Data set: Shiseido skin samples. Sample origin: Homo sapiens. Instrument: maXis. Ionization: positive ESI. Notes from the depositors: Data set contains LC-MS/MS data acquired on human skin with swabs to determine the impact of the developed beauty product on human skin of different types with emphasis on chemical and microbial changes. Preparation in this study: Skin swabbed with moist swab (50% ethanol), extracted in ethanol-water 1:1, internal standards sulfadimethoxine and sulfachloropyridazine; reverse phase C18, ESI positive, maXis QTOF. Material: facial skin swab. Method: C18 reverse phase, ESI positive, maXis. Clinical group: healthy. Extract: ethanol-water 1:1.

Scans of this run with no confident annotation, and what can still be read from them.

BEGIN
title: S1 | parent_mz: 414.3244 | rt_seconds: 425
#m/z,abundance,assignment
148.0608,100,C5H10NO4+
414.3194,49,precursor
130.0495,35,C5H8NO3+
102.0531,9,
267.2662,8,C18H35O+ loss of C5H9NO4
131.0519,7,
148.1048,5,
130.0762,5,
358.3578,5,
379.1950,4,
END
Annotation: [M+H]+ of C23H43NO5; probably Glu-C18:0, CCCCCCCCCCCCCCCCCC(=O)NC(CCC(=O)O)C(=O)O or a near isomer.
Chance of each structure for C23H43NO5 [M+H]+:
- Glu-C18:0, CCCCCCCCCCCCCCCCCC(=O)NC(CCC(=O)O)C(=O)O, p=0.86
- other, p=0.14

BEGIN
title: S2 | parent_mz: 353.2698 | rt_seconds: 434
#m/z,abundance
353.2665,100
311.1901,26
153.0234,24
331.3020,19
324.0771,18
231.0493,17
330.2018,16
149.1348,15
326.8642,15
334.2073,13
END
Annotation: Composition C19H38NaO4+; not identified further. This ion alone may not settle the call. Much of the strong signal is not assigned to this ion.

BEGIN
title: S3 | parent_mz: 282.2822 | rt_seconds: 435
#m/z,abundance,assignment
265.2558,100,C18H33O+ loss of NH3
107.0856,82,C8H11+ loss of C10H25NO
240.2687,51,C16H34N+ loss of C2H2O
165.1714,49,
247.2444,45,C18H31+ loss of H2O + NH3
184.1678,43,C11H22NO+ loss of C7H14
251.2446,41,
269.9277,35,
264.9907,29,
246.1407,18,
END
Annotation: Likely formula C18H35NO ([M+H]+, ion C18H36NO+). A better scan would help confirm this.

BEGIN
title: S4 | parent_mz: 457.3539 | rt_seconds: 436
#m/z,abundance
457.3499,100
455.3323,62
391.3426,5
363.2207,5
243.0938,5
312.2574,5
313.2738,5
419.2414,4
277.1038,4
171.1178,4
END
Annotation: Best ion formula, uncertain: C26H49O6+. A better scan would help confirm this.

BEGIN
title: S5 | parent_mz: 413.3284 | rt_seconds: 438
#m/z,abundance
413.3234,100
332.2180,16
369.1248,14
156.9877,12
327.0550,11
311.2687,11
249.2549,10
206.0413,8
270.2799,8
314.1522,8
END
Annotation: Best ion formula, uncertain: C22H46NaO5+. This ion alone may not settle the call.

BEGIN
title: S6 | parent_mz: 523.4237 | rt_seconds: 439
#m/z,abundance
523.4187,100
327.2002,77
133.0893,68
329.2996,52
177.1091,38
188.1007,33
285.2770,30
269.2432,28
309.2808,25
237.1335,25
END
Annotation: Best ion formula, uncertain: C28H59O8+. This ion alone may not settle the call. Much of the strong signal is not assigned to this ion.

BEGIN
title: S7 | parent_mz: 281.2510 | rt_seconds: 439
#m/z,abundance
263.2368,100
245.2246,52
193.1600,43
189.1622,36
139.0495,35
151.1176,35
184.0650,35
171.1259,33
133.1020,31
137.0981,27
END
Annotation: Composition C18H33O2+; not identified further. A better scan would help confirm this.

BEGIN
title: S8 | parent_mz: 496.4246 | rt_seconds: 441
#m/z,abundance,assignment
479.3936,100,C26H55O7+ loss of NH3
496.4240,56,precursor
133.0861,29,
480.4037,26,
177.1128,18,
283.1755,16,C12H27O7+
107.0705,12,C4H11O3+
229.9282,7,
313.2269,7,
337.2119,7,
END
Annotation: Tentatively 3,6,9,12,15,18-Hexaoxadotriacontan-1-ol, CCCCCCCCCCCCCCOCCOCCOCCOCCOCCOCCO or a related isomer (C26H54O7, [M+NH4]+). A better scan would help confirm this.
Chance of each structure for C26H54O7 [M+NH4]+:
- 3,6,9,12,15,18-Hexaoxadotriacontan-1-ol, CCCCCCCCCCCCCCOCCOCCOCCOCCOCCOCCO, p=0.50
- other, p=0.50

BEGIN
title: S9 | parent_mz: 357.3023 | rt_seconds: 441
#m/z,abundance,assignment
339.2928,100,C21H39O3+ loss of H2O
265.2522,74,C18H33O+ loss of C3H8O3
357.3057,33,
266.2527,27,
340.2942,21,
247.2434,16,C18H31+ loss of C3H10O4
121.0987,15,
149.1354,14,
95.0899,13,
109.1012,13,C8H13+
END
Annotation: Likely formula C21H40O4 ([M+H]+, ion C21H41O4+).

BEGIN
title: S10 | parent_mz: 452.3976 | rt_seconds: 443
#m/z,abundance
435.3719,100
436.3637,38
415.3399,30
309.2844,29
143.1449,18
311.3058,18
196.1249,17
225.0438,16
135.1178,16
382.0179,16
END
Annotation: Composition C24H54NO6+; not identified further. A better scan would help confirm this.

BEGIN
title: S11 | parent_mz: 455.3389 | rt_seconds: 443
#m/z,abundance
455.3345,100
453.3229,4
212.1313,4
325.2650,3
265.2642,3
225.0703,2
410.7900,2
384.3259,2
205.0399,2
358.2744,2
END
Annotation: Composition C24H48NaO6+; not identified further. This ion alone may not settle the call.

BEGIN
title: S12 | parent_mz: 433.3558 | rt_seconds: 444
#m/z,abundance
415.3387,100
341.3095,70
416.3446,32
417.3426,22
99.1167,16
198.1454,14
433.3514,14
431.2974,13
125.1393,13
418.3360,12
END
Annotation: Best ion formula, uncertain: C24H49O6+. A better scan would help confirm this. Much of the strong signal is not assigned to this ion.

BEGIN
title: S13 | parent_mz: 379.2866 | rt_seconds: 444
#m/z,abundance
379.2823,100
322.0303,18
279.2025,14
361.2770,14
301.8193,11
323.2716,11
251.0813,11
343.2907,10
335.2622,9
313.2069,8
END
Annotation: Composition C21H40NaO4+; not identified further. This ion alone may not settle the call.

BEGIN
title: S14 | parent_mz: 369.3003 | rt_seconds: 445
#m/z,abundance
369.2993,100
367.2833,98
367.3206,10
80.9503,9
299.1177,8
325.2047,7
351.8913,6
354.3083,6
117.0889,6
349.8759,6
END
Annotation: Best ion formula, uncertain: C22H41O4+. A better scan would help confirm this.

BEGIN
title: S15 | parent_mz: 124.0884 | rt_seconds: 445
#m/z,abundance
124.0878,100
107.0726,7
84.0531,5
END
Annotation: Best ion formula, uncertain: C6H10N3+. A better scan would help confirm this.
